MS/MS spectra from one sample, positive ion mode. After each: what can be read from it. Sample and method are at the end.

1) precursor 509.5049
57.0704 (12, C4H9+), 59.0497 (3), 61.0767 (3), 71.0860 (6, C5H11+), 73.0290 (5, C3H5O2+), 85.1014 (7, C6H13+), 89.0598 (11), 111.0895 (3), 225.2320 (4), 253.0629 (3), 253.2642 (35, C16H33N2+), 254.2473 (100, C16H32NO+), 255.2509 (16), 271.2751 (22, C16H35N2O+), 281.2950 (30, C18H37N2+), 282.2782 (97, C18H36NO+), 282.3058 (6), 283.2826 (16), 299.3050 (24, C18H39N2O+), 349.7979 (4), 458.5146 (3), 509.5034 (5, C32H65N2O2+ precursor)
What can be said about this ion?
[M+H]+ of C32H64N2O2; probably N-[2-(tetradecanoylamino)ethyl]hexadecanamide, CCCCCCCCCCCCCCCC(=O)NCCNC(=O)CCCCCCCCCCCCC or a near isomer. Estimated probability 0.78. RT 356 s.
Candidates for C32H64N2O2 [M+H]+, with the chance of each: 0.78 N-[2-(tetradecanoylamino)ethyl]hexadecanamide, CCCCCCCCCCCCCCCC(=O)NCCNC(=O)CCCCCCCCCCCCC; 0.22 not listed

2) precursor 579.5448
50.0710 (4), 59.0497 (7, C3H7O+), 91.9254 (6), 109.1012 (4), 239.0936 (4), 254.9988 (4), 281.2944 (28, C18H37N2+), 282.2781 (89, C18H36NO+), 283.2820 (14), 295.2741 (58, C18H35N2O+), 296.2572 (95, C18H34NO2+), 297.2612 (23), 299.3037 (15), 309.3254 (37, C20H41N2+), 310.3085 (100), 310.3379 (4), 311.3129 (19), 313.2843 (31, C18H37N2O2+), 323.3059 (41, C20H39N2O+), 324.2878 (75), 325.2928 (19), 327.3369 (16, C20H43N2O+), 329.7435 (4), 341.3170 (17, C20H41N2O2+), 343.1816 (4), 363.9748 (4), 485.6805 (4), 579.5453 (42, C36H71N2O3+ precursor)
Best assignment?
Likely formula C36H70N2O3 ([M+H]+, ion C36H71N2O3+). Estimated probability 0.80. RT 357 s.
Candidates for C36H70N2O3 [M+H]+, with the chance of each: 0.13 CCCCCCCCCCCCCCCC(=O)NCCN(C(C)=O)C(=O)CCCCCCCCCCCCCCC (in silico); 0.03 CCCCCCCCCCCCCCCC(=O)N(CCNC(C)=O)C(=O)CCCCCCCCCCCCCCC (in silico); 0.84 not listed

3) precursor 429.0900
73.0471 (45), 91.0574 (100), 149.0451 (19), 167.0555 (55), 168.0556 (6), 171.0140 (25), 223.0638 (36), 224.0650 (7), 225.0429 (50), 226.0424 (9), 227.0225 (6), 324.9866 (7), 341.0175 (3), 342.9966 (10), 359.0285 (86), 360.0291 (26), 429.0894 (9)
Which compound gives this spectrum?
Likely siloxane background ion. Estimated probability 0.95. RT 341 s.

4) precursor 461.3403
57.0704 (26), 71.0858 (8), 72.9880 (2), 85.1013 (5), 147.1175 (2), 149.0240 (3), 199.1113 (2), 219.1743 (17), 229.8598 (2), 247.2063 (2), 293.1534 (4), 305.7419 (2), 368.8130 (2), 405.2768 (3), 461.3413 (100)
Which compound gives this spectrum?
Mass differences fit C4H8 to 405.2768. Ranked ion formulas (unconfirmed): C32H45O2+ (76% of fragment height). Under C32H45O2+: peaks explained: 405.2768 C28H37O2+, 293.1534 C20H21O2+, 247.2063 C17H27O+, 219.1743 C15H23O+, 199.1113 C14H15O+, 147.1175 C11H15+, 85.1013 C6H13+, 71.0858 C5H11+, 57.0704 C4H9+. RT 351 s.

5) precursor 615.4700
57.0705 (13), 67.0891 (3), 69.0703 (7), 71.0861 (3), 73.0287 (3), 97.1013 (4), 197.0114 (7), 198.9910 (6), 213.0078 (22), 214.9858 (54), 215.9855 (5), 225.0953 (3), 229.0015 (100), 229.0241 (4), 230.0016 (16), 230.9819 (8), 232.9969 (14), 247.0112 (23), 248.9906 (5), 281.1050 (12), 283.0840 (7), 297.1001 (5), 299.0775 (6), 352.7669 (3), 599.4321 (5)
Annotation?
Unassigned. RT 358 s.

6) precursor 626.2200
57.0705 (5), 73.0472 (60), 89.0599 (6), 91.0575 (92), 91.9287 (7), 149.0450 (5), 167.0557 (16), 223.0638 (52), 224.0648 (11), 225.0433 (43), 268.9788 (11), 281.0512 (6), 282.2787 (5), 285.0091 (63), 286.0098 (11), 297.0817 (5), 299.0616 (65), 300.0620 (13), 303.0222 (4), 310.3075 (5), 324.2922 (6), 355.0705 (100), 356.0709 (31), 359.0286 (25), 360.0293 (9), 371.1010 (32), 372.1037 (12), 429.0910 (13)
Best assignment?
Likely siloxane background ion. Estimated probability 0.95. RT 352 s.

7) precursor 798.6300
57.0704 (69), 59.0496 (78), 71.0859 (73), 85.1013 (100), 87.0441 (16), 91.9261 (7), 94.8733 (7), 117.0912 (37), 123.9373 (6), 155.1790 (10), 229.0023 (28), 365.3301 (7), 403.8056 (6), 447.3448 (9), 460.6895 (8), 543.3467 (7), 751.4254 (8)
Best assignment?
Unassigned. RT 350 s.

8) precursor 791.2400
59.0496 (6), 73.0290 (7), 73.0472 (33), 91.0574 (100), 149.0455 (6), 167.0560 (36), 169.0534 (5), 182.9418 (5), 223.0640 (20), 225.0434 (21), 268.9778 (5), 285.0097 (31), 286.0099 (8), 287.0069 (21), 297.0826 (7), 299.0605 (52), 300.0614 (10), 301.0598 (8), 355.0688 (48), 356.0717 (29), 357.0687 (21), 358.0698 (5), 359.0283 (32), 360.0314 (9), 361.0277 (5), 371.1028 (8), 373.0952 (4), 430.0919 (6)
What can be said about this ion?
No confident match or formula. RT 342 s.

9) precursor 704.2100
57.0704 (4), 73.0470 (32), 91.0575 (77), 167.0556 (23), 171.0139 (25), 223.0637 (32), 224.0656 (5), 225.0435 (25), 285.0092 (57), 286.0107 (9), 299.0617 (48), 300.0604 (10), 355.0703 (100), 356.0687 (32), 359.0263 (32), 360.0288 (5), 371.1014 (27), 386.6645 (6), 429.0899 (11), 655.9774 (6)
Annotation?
Likely siloxane background ion. Estimated probability 0.95. RT 354 s.

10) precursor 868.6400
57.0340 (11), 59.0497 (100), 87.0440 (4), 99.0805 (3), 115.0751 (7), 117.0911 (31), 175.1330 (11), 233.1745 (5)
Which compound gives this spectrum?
Not annotated. RT 342 s.

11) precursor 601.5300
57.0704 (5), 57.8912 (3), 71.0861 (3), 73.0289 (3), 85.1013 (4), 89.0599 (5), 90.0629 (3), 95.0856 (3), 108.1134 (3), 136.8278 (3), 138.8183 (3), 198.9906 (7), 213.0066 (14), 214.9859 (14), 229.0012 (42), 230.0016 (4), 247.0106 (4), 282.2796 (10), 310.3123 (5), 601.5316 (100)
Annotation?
Best ion formula, uncertain: C36H70N2NaO3+. This ion alone may not settle the call. RT 348 s.

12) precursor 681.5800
57.0704 (7, C4H9+), 59.0496 (4), 305.2946 (21, C20H37N2+), 306.2770 (49), 307.2809 (4), 307.3119 (4, C20H39N2+), 309.3259 (41, C20H41N2+), 310.3091 (100, C20H40NO+), 311.3131 (19), 323.3055 (20, C20H39N2O+), 324.2882 (26, C20H38NO2+), 325.2933 (4), 327.3369 (24, C20H43N2O+), 328.3403 (4), 397.3065 (11, C22H41N2O4+), 398.2926 (8, C22H40NO5+), 415.3170 (3), 439.2030 (4), 495.2644 (12), 496.2692 (4), 551.3291 (4), 589.5642 (13, C38H73N2O2+), 590.5746 (3), 607.3884 (4), 607.5728 (3), 681.5706 (4, C40H77N2O6+ precursor)
What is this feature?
Likely formula C40H76N2O6 ([M+H]+, ion C40H77N2O6+). Estimated probability 0.74. RT 350 s.

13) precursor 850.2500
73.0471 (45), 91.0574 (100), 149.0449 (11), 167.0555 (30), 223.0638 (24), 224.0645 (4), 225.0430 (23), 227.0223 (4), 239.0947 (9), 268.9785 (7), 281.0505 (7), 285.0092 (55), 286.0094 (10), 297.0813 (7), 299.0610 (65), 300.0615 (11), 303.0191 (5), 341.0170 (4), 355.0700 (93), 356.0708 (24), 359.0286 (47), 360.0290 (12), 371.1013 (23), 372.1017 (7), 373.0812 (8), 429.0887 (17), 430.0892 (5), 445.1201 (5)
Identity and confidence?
Likely siloxane background ion. Estimated probability 0.95. RT 345 s.

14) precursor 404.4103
57.0704 (23, C4H9+), 71.0858 (14, C5H11+), 85.1014 (6, C6H13+), 89.0598 (54), 107.0703 (100, C4H11O3+), 129.0178 (4), 191.1640 (4, C10H23O3+), 205.1800 (25, C11H25O3+), 219.1958 (12, C12H27O3+)
What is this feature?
Tentatively 2-(2-icosoxyethoxy)ethanol, CCCCCCCCCCCCCCCCCCCCOCCOCCO or a related isomer (C24H50O3, [M+NH4]+). Estimated probability 0.65. RT 354 s.
Candidates for C24H50O3 [M+NH4]+, with the chance of each: 0.65 2-(2-icosoxyethoxy)ethanol, CCCCCCCCCCCCCCCCCCCCOCCOCCO; 0.35 not listed

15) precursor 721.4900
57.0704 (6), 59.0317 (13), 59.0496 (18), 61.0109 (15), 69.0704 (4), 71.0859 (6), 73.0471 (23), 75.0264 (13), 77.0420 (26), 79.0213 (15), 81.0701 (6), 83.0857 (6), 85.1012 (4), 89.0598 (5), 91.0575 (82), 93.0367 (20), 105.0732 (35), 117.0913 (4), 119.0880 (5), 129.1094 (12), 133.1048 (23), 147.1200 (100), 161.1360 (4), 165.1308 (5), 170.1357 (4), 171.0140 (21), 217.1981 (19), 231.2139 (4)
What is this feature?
Not annotated. RT 354 s.

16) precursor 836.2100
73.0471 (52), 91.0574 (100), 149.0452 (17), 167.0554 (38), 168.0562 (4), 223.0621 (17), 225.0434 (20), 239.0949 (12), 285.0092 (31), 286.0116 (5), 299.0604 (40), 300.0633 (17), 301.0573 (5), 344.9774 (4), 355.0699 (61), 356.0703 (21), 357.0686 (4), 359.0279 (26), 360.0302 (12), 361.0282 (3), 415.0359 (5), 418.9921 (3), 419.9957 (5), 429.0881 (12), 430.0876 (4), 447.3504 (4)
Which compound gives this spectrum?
Likely siloxane background ion. Estimated probability 0.95. RT 354 s.

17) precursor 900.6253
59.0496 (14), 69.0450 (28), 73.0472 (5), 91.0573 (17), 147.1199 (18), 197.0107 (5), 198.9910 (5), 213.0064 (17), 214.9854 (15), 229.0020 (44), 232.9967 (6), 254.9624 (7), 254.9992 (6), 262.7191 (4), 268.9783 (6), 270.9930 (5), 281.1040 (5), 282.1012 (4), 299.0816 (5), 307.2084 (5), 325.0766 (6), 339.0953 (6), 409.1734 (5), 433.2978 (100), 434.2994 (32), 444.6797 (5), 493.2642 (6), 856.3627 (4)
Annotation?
Unassigned. RT 356 s.

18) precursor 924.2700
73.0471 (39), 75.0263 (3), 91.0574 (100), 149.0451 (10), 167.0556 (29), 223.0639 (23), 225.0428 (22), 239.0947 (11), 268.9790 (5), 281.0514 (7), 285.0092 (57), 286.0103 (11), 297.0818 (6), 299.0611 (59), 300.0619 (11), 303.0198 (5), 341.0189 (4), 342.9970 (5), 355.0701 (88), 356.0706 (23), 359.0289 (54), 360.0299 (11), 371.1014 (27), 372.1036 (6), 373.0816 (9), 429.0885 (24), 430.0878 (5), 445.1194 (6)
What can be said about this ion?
Likely siloxane background ion. Estimated probability 0.95. RT 353 s.

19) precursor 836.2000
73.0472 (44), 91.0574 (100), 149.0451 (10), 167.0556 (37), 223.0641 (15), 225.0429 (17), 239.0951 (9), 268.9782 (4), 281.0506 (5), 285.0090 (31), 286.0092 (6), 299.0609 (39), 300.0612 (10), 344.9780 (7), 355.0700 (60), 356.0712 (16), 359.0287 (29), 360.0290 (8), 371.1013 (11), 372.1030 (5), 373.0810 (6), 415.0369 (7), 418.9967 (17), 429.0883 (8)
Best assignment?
Likely siloxane background ion. Estimated probability 0.95. RT 343 s.

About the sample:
MS platform: Q Exactive
Preparation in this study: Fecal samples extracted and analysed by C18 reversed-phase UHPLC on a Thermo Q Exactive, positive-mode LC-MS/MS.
Material: standard mix
Run type: standard
Study: ONR MouseStudy
Keywords: Sleep Disruption
